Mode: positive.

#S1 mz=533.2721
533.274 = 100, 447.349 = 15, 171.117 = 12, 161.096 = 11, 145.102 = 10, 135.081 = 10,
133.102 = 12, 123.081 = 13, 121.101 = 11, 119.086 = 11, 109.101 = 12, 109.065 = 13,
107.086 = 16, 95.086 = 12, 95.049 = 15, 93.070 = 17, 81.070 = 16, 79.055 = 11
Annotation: Low-mass fragments fit 171.117 C13H15+, 145.102 C11H13+, 135.081 C9H11O+, 133.102 C10H13+, 123.081 C8H11O+, 121.101 C9H13+, 119.086 C9H11+, 109.101 C8H13+, 109.065 C7H9O+, 107.086 C8H11+, 95.086 C7H11+, 95.049 C6H7O+, 93.070 C7H9+, 81.070 C6H9+, 79.055 C6H7+. tR 586 s.

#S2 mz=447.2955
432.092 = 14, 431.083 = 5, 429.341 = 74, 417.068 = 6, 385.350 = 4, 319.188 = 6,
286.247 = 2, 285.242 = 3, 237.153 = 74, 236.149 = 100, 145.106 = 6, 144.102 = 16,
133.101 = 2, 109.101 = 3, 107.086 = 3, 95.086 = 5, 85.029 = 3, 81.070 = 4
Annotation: Low-mass fragments fit 144.102 C7H14NO2+, 95.086 C7H11+. tR 601 s.

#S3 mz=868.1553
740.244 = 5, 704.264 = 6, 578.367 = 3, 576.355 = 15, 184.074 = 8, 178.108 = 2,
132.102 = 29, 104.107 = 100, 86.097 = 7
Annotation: Low-mass fragments fit 132.102 C6H14NO2+, 104.107 C5H14NO+, 86.097 C5H12N+. tR 587 s.

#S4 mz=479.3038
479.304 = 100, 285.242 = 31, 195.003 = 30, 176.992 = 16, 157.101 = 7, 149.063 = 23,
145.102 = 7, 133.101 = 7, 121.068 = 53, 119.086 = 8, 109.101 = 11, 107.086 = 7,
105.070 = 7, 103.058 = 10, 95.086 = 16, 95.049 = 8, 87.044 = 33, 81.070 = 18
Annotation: Low-mass fragments fit 157.101 C12H13+, 145.102 C11H13+, 133.101 C10H13+, 119.086 C9H11+, 109.101 C8H13+, 107.086 C8H11+, 105.070 C8H9+, 95.086 C7H11+, 95.049 C6H7O+, 87.044 C4H7O2+, 81.070 C6H9+. tR 594 s.

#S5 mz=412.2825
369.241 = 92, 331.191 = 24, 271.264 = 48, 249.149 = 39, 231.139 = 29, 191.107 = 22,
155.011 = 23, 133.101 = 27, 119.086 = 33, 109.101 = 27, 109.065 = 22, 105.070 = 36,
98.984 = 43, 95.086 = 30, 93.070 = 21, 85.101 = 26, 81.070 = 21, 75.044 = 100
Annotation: Low-mass fragments fit 133.101 C10H13+, 119.086 C9H11+, 109.101 C8H13+, 109.065 C7H9O+, 105.070 C8H9+, 95.086 C7H11+, 93.070 C7H9+, 85.101 C6H13+, 81.070 C6H9+, 75.044 C3H7O2+. tR 587 s.

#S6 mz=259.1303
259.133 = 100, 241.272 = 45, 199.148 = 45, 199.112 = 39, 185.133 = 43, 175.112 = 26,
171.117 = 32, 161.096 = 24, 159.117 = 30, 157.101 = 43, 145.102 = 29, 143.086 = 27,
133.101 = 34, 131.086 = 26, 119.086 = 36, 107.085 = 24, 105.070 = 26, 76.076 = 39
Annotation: Low-mass fragments fit 159.117 C12H15+, 145.102 C11H13+, 133.101 C10H13+, 131.086 C10H11+, 119.086 C9H11+, 107.085 C8H11+, 105.070 C8H9+, 76.076 C3H10NO+. tR 599 s.

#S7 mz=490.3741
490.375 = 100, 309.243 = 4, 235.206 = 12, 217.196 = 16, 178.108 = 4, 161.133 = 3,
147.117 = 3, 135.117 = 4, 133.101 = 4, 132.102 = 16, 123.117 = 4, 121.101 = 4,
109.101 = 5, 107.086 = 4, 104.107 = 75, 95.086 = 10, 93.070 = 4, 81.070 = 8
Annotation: Low-mass fragments fit 135.117 C10H15+, 133.101 C10H13+, 123.117 C9H15+, 121.101 C9H13+, 109.101 C8H13+, 104.107 C5H14NO+, 95.086 C7H11+, 93.070 C7H9+, 81.070 C6H9+. tR 615 s.

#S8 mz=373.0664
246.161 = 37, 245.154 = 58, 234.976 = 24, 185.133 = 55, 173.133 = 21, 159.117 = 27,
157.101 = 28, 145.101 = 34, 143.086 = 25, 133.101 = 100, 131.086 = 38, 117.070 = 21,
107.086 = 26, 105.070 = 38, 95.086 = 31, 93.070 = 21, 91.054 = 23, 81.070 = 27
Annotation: Low-mass fragments fit 159.117 C12H15+, 157.101 C12H13+, 145.101 C11H13+, 143.086 C11H11+, 133.101 C10H13+, 131.086 C10H11+, 117.070 C9H9+, 107.086 C8H11+, 105.070 C8H9+, 95.086 C7H11+, 93.070 C7H9+, 91.054 C7H7+, 81.070 C6H9+. tR 609 s.

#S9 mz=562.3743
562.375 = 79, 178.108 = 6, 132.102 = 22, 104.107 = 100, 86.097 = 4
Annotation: Low-mass fragments fit 132.102 C6H14NO2+, 104.107 C5H14NO+. tR 602 s.

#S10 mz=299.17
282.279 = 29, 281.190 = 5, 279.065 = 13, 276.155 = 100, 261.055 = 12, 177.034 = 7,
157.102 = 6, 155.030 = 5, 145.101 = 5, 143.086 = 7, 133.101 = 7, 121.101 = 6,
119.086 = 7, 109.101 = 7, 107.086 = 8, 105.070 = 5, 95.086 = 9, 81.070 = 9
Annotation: Low-mass fragments fit 95.086 C7H11+, 81.070 C6H9+. tR 604 s.

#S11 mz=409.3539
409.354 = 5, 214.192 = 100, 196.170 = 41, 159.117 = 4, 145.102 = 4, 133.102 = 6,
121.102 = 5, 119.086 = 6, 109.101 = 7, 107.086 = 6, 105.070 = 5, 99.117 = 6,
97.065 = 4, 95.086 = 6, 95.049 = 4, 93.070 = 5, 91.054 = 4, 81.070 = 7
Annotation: Low-mass fragments fit 133.102 C10H13+, 121.102 C9H13+, 119.086 C9H11+, 109.101 C8H13+, 107.086 C8H11+, 99.117 C7H15+, 95.086 C7H11+, 93.070 C7H9+, 81.070 C6H9+. tR 615 s.

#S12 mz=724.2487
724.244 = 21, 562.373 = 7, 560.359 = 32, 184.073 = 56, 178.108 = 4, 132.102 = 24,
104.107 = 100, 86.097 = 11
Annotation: Low-mass fragments fit 132.102 C6H14NO2+, 104.107 C5H14NO+, 86.097 C5H12N+. tR 614 s.

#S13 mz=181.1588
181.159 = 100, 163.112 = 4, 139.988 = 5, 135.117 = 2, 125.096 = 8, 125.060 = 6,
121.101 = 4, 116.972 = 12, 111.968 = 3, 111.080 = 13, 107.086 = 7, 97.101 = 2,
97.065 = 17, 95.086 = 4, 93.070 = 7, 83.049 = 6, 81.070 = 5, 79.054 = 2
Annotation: Low-mass fragments fit 135.117 C10H15+, 121.101 C9H13+, 111.080 C7H11O+, 107.086 C8H11+, 97.101 C7H13+, 97.065 C6H9O+, 95.086 C7H11+, 93.070 C7H9+, 83.049 C5H7O+, 81.070 C6H9+, 79.054 C6H7+. tR 607 s.

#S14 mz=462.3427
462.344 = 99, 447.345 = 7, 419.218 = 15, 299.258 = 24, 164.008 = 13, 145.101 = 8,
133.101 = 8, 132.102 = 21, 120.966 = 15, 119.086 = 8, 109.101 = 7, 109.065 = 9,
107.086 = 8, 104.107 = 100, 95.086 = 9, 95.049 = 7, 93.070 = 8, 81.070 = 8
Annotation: Low-mass fragments fit 145.101 C11H13+, 133.101 C10H13+, 132.102 C6H14NO2+, 119.086 C9H11+, 109.101 C8H13+, 109.065 C7H9O+, 107.086 C8H11+, 104.107 C5H14NO+, 95.086 C7H11+, 95.049 C6H7O+, 93.070 C7H9+, 81.070 C6H9+. tR 586 s.

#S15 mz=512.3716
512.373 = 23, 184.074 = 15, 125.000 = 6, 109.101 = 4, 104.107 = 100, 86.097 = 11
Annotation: Low-mass fragments fit 104.107 C5H14NO+, 86.097 C5H12N+. tR 612 s.

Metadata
Study organism: Pseudonitzschia
Instrument: Q-Exactive
Preparation in this study: Solid phase extraction (PPL) of water, eluted with methanol; reverse phase C18 LC-MS, Q Exactive, positive electrospray.
Sample metadata: material: coastal seawater dissolved organic matter; setting: coastal seawater site; extract: unfiltered
Data set: Pseudonitzschia Metabolomes
Tags: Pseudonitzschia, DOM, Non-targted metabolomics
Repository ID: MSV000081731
